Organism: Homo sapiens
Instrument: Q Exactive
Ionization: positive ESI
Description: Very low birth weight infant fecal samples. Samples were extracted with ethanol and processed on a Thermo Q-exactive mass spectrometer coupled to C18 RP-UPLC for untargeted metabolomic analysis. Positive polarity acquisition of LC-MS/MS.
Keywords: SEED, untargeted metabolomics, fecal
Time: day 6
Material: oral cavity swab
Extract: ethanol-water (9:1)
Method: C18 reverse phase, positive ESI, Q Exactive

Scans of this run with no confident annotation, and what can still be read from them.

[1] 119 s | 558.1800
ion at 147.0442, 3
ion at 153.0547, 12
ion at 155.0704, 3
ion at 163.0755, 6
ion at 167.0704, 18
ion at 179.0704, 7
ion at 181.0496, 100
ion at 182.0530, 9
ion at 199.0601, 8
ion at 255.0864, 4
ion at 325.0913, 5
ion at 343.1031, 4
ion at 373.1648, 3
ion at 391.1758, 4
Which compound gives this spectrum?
Tentative formulas, best first: C24H32NO14+ (94% of fragment height). Top candidate: [M+NH4]+ of C24H28O14. If C24H32NO14+: peaks explained: 325.0913 C15H17O8+, 255.0864 C12H15O6+, 199.0601 C9H11O5+, 181.0496 C9H9O4+, 179.0704 C10H11O3+, 167.0704 C9H11O3+, 163.0755 C10H11O2+, 153.0547 C8H9O3+.

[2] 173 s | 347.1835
ion at 67.0546, 61 "C5H7+"
ion at 81.0700, 82 "C6H9+"
ion at 83.0857, 57 "C6H11+"
ion at 93.0699, 71 "C7H9+"
ion at 95.0855, 76 "C7H11+"
ion at 99.0441, 51 "C5H7O2+"
ion at 99.0804, 48 "C6H11O+"
ion at 107.0855, 75 "C8H11+"
ion at 111.0804, 48 "C7H11O+"
ion at 121.1012, 53
ion at 123.0804, 49
ion at 125.0961, 100
ion at 163.0754, 74 "C10H11O2+"
ion at 251.1255, 74 "C12H20NaO4+ (C6H8O lost)"
What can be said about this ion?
Ion formula probably C18H28NaO5+.

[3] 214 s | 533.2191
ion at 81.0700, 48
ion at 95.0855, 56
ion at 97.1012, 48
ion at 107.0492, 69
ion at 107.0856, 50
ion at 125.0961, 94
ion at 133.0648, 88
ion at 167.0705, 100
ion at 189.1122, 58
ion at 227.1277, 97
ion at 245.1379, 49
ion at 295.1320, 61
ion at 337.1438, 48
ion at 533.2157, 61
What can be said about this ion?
Small ions: 107.0856 C8H11+, 97.1012 C7H13+, 95.0855 C7H11+, 81.0700 C6H9+. Tentative formulas, best first: C28H37O8S+ (100% of fragment height).

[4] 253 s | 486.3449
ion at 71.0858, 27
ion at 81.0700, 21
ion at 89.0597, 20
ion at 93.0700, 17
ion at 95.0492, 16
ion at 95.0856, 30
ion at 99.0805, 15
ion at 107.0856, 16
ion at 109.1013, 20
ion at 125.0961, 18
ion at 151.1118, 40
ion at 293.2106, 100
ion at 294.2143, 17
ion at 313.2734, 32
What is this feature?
Small ions: 109.1013 C8H13+, 107.0856 C8H11+, 95.0856 C7H11+, 93.0700 C7H9+, 89.0597 C4H9O2+, 81.0700 C6H9+, 71.0858 C5H11+. Commonly read as 89.0597 (polyethylene glycol unit), though other structures fit. Tentative formulas, best first: C26H48NO7+ (95% of fragment height).

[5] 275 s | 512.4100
ion at 57.0704, 27 "C4H9+"
ion at 71.0858, 26 "C5H11+"
ion at 73.0650, 6 "C4H9O+"
ion at 85.1013, 19 "C6H13+"
ion at 87.0441, 3
ion at 89.0597, 100 "C4H9O2+"
ion at 90.0630, 4
ion at 97.1012, 4 "C7H13+"
ion at 117.0910, 5 "C6H13O2+"
ion at 133.0860, 49
ion at 177.1122, 14 "C8H17O4+"
ion at 257.2474, 5 "C16H33O2+"
ion at 327.2012, 5 "C14H31O8+"
ion at 495.3889, 5 "C26H55O8+ (NH3 lost)"
Best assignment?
[M+NH4]+ of C26H54O8; a weak lead is Dodecylheptaglycol, CCCCCCCCCCCCOCCOCCOCCOCCOCCOCCOCCO or something close to it. Likely class: Organooxygen compounds.
Chance of each structure for C26H54O8 [M+NH4]+: Dodecylheptaglycol, CCCCCCCCCCCCOCCOCCOCCOCCOCCOCCOCCO (0.54); something else (0.46)

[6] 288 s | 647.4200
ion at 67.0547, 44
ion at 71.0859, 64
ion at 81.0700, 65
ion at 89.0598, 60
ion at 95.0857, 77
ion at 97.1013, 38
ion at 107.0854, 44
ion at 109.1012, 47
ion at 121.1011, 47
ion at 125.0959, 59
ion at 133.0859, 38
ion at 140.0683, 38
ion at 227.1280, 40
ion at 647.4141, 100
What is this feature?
Small ions: 109.1012 C8H13+, 107.0854 C8H11+, 97.1013 C7H13+, 95.0857 C7H11+, 89.0598 C4H9O2+, 81.0700 C6H9+, 71.0859 C5H11+, 67.0547 C5H7+. Commonly read as 89.0598 (polyethylene glycol unit), though other structures fit. Tentative formulas, best first: C30H63O14+ (95% of fragment height).

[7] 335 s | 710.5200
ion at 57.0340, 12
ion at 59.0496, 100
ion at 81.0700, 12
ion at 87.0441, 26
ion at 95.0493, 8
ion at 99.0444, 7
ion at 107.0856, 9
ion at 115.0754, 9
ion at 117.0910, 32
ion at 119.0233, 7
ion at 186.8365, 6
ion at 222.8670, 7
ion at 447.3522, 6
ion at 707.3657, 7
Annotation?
Small ions: 107.0856 C8H11+, 87.0441 C4H7O2+, 81.0700 C6H9+, 59.0496 C3H7O+, 57.0340 C3H5O+. Tentative formulas, best first: C40H72NO9+ (74% of fragment height).

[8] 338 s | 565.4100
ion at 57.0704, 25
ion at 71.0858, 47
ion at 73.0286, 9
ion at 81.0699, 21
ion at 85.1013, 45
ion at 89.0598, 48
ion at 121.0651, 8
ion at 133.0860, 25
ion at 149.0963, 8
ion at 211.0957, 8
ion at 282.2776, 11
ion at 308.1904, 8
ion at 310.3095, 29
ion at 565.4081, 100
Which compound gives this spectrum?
Small ions: 89.0598 C4H9O2+, 85.1013 C6H13+, 81.0699 C6H9+, 73.0286 C3H5O2+, 71.0858 C5H11+, 57.0704 C4H9+. Commonly read as 89.0598 (polyethylene glycol unit), though other structures fit.

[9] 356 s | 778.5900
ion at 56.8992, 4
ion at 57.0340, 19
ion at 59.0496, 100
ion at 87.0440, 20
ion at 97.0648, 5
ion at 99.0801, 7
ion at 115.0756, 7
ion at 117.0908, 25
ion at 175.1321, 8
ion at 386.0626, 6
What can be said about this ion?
Small ions: 87.0440 C4H7O2+, 59.0496 C3H7O+, 57.0340 C3H5O+.

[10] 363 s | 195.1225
ion at 55.0548, 21 "C4H7+"
ion at 67.0547, 24 "C5H7+"
ion at 81.0701, 56 "C6H9+"
ion at 85.0649, 60 "C5H9O+"
ion at 89.0598, 100 "C4H9O2+"
ion at 93.0700, 28 "C7H9+"
ion at 101.0596, 50 "C5H9O2+ (C3H10O3 lost)"
ion at 107.0853, 32
ion at 121.1012, 22
ion at 133.0858, 21
ion at 133.1013, 22
ion at 135.1169, 24
ion at 151.1116, 37
ion at 159.1172, 39
What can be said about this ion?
Ion C8H19O5+, likely [M+H]+ of C8H18O5; structure open.
Chance of each structure for C8H18O5 [M+H]+: octane-1,2,3,4,8-pentol, OCCCCC(O)C(O)C(O)CO (0.14); 3-(2-hydroxyethyl)-2-(hydroxymethyl)pentane-1,3,5-triol, OCCC(O)(CCO)C(CO)CO (0.05); something else (0.81)

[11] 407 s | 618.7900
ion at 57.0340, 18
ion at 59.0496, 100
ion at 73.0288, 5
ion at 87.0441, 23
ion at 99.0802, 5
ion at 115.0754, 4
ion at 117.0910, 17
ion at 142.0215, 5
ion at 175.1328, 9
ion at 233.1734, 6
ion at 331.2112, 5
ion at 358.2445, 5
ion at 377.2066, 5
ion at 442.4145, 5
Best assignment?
Small ions: 87.0441 C4H7O2+, 59.0496 C3H7O+, 57.0340 C3H5O+.

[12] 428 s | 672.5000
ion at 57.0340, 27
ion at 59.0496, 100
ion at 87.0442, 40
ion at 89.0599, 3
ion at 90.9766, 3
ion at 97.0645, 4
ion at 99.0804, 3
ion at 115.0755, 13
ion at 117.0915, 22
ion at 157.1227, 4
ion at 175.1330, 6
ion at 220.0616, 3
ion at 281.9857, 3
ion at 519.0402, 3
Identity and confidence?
Small ions: 87.0442 C4H7O2+, 59.0496 C3H7O+, 57.0340 C3H5O+. Tentative formulas, best first: C44H66NO4+ (83% of fragment height); C37H71NO7P+ (87% of fragment height); C37H70NO9+ (83% of fragment height).

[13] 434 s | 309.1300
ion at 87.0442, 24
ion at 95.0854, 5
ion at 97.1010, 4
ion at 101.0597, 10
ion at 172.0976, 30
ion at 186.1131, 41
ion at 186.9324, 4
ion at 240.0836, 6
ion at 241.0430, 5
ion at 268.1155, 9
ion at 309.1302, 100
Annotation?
Small ions: 97.1010 C7H13+, 95.0854 C7H11+, 87.0442 C4H7O2+. Tentative formulas, best first: C11H21N2O8+ (87% of fragment height); C12H25N2O3S2+ (87% of fragment height).

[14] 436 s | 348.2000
ion at 63.0565, 1
ion at 64.0003, 2
ion at 81.1002, 2
ion at 87.0443, 2
ion at 102.0738, 2
ion at 113.0598, 100 "C6H9O2+"
ion at 114.0633, 3
ion at 213.0119, 2
ion at 334.3271, 2
Annotation?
Ion formula probably C16H30NO7+.

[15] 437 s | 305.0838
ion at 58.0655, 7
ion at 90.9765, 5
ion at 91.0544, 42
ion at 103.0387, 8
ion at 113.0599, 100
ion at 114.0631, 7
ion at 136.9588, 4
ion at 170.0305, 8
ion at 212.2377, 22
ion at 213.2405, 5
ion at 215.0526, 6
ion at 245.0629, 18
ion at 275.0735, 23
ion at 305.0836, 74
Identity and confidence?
Mass differences fit CH2O to 275.0735, C2H4O2 to 245.0629. Small ions: 103.0387 C4H7O3+, 91.0544 C7H7+, 58.0655 C3H8N+. Commonly read as 91.0544 (benzyl or tropylium), though other structures fit.
